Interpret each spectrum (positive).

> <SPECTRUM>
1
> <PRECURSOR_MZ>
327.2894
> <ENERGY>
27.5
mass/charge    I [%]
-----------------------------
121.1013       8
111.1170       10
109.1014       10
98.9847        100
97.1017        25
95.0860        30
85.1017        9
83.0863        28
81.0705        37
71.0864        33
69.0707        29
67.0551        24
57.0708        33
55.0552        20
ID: Ion C20H39O3+, likely [M+H]+ of C20H38O3; structure open.
Peak assignments: 55.0552 = C4H7+; 57.0708 = C4H9+; 67.0551 = C5H7+; 69.0707 = C5H9+; 71.0864 = C5H11+; 81.0705 = C6H9+; 83.0863 = C6H11+; 85.1017 = C6H13+; 95.0860 = C7H11+; 97.1017 = C7H13+; 109.1014 = C8H13+; 111.1170 = C8H15+; 121.1013 = C9H13+

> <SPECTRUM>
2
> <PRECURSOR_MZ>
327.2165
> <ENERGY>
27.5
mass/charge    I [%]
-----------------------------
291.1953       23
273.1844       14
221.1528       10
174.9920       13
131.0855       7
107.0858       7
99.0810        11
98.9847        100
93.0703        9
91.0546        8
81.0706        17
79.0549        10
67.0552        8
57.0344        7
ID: Ion C18H31O5+, likely [M+H]+ of C18H30O5; structure open. Some main peaks are unassigned, so the spectrum may be mixed.

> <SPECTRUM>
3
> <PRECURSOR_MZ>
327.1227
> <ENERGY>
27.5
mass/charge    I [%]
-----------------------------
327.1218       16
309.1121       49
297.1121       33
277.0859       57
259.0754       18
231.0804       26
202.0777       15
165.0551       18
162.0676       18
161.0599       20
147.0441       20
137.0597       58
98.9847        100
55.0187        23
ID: The ion is C19H19O5+.
Peak assignments: 55.0187 = C3H3O+; 137.0597 = C8H9O2+; 147.0441 = C9H7O2+; 161.0599 = C10H9O2+; 162.0676 = C10H10O2+•; 165.0551 = C9H9O3+; 202.0777 = C16H10+•; 231.0804 = C17H11O+ loss of C2H8O4; 259.0754 = C18H11O2+ loss of CH8O3; 277.0859 = C18H13O3+ loss of CH6O2; 297.1121 = C18H17O4+ loss of CH2O; 309.1121 = C19H17O4+ loss of H2O; 327.1218 = C19H19O5+ (precursor)

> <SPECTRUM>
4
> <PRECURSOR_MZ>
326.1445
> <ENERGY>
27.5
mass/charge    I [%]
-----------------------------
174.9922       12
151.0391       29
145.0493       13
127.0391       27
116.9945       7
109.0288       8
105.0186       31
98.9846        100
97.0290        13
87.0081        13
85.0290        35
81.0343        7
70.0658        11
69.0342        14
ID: Ion C12H24NO9+, likely [M+NH4]+ of C12H20O9; structure open. Likely class: Organooxygen compounds.
Peak assignments: 69.0342 = C4H5O+; 81.0343 = C5H5O+; 85.0290 = C4H5O2+; 87.0081 = C3H3O3+; 97.0290 = C5H5O2+; 105.0186 = C3H5O4+; 109.0288 = C6H5O2+; 127.0391 = C6H7O3+; 145.0493 = C6H9O4+; 151.0391 = C8H7O3+
Ranked candidates for C12H20O9 [M+NH4]+: 0.15 CC(C)OC1OC(COC(=O)CC(=O)O)C(O)C(O)C1O (in silico); 0.06 CCCOC1OC(COC(=O)CC(=O)O)C(O)C(O)C1O (in silico); 0.79 something else

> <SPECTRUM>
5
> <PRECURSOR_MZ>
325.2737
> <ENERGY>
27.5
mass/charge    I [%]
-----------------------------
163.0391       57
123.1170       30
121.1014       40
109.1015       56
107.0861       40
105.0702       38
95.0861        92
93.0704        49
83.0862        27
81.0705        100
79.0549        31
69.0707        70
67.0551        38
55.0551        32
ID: Ion C20H37O3+, likely [M+H]+ of C20H36O3; structure open.
Peak assignments: 55.0551 = C4H7+; 67.0551 = C5H7+; 69.0707 = C5H9+; 79.0549 = C6H7+; 81.0705 = C6H9+; 83.0862 = C6H11+; 93.0704 = C7H9+; 95.0861 = C7H11+; 105.0702 = C8H9+; 107.0861 = C8H11+; 109.1015 = C8H13+; 121.1014 = C9H13+; 123.1170 = C9H15+

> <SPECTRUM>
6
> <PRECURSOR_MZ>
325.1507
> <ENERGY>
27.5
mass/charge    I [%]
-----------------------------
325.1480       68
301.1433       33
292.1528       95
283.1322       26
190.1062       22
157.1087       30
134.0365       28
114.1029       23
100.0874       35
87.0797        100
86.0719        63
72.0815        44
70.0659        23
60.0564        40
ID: Ranked ion formulas (unconfirmed): C14H21N4O5+, score 0.64. The first would be C14H20N4O5 as [M+H]+. Assuming C14H21N4O5+: fragment formulas: 157.1087 C6H13N4O+, 114.1029 C5H12N3+, 100.0874 C4H10N3+, 86.0719 C3H8N3+, 72.0815 C4H10N+, 70.0659 C4H8N+.

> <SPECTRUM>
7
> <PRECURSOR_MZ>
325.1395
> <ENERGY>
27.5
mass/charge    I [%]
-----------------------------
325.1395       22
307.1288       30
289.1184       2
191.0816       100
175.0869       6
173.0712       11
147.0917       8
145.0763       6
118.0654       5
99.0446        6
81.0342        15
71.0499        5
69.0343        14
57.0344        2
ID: [M+H]+ of C15H20N2O6, probably Quinoxalinedione + 2Methyl +, Cc1cc2[nH]c(=O)c(=O)n(CC(O)C(O)C(O)CO)c2cc1C. Likely class: Diazanaphthalenes.
Peak assignments: 69.0343 = C4H5O+; 71.0499 = C4H7O+; 81.0342 = C5H5O+; 99.0446 = C5H7O2+; 118.0654 = C8H8N+; 145.0763 = C9H9N2+; 147.0917 = C9H11N2+; 173.0712 = C10H9N2O+; 175.0869 = C10H11N2O+; 191.0816 = C10H11N2O2+ (*n1c(=O)c(=O)[nH]c2cc(C)c(C)cc21); 307.1288 = C15H19N2O5+ loss of H2O; 325.1395 = C15H21N2O6+ (precursor)
Ranked candidates for C15H20N2O6 [M+H]+: 0.84 Quinoxalinedione + 2Methyl +, Cc1cc2[nH]c(=O)c(=O)n(CC(O)C(O)C(O)CO)c2cc1C; 0.16 something else

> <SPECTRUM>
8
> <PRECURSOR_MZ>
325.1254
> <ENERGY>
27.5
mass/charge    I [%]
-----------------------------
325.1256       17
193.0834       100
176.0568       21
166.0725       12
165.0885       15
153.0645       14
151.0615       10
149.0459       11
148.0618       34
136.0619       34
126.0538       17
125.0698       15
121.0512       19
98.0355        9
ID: Ion C12H17N6O5+, likely [M+H]+ of C12H16N6O5; structure open.
Peak assignments: 98.0355 = C3H4N3O+; 121.0512 = C5H5N4+; 126.0538 = C4H6N4O+•; 136.0619 = C5H6N5+; 148.0618 = C6H6N5+; 149.0459 = C6H5N4O+; 151.0615 = C6H7N4O+; 153.0645 = C5H7N5O+•; 165.0885 = C6H9N6+; 166.0725 = C6H8N5O+; 176.0568 = C7H6N5O+; 193.0834 = C7H9N6O+; 325.1256 = C12H17N6O5+ (precursor)

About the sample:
Organism listed for the study: Taraxacum mongolicum
Instrument: Q Exactive
Data set: Reference metabolome of Taraxacum mongolicum, several tissues, redundant spectra removed
